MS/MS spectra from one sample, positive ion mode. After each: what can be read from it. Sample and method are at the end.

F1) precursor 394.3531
109.103 [5]
133.089 [7]
143.084 [5]
177.112 [14]
195.122 [100] = C8H19O5+ (C13H29N lost)
196.124 [11]
262.174 [5]
377.327 [8] = C21H45O5+ (NH3 lost)
Interpretation: [M+NH4]+ of C21H44O5; a weak lead is 2-[2-[2-(2-tridecan-7-yloxyethoxy)ethoxy]ethoxy]ethanol, CCCCCCC(CCCCCC)OCCOCCOCCOCCO or something close to it. Likely class: Organooxygen compounds. Confidence 0.52. tR 7.3 min.
Ranked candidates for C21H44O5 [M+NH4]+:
- 0.30 2-[2-[2-(2-tridecoxyethoxy)ethoxy]ethoxy]ethanol, CCCCCCCCCCCCCOCCOCCOCCOCCO
- 0.03 2-[2-[2-(2-tridecan-7-yloxyethoxy)ethoxy]ethoxy]ethanol, CCCCCCC(CCCCCC)OCCOCCOCCOCCO
- 0.03 CCCCCCCCCCCC(C)OCCOCCOCCOCCO (in silico)
- 0.64 something else

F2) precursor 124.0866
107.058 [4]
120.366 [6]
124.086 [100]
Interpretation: Composition C6H10N3+; not identified further. This scan alone may not settle the call. tR 12.5 min.

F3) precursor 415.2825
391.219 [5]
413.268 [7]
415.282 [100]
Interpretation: Composition C21H44KO5+; not identified further. This ion alone may not settle the call. tR 7.2 min.

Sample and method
Organism: Cyanobacteria
Instrument: maXis
Title: Cyanobacteria Plate 32 33 34
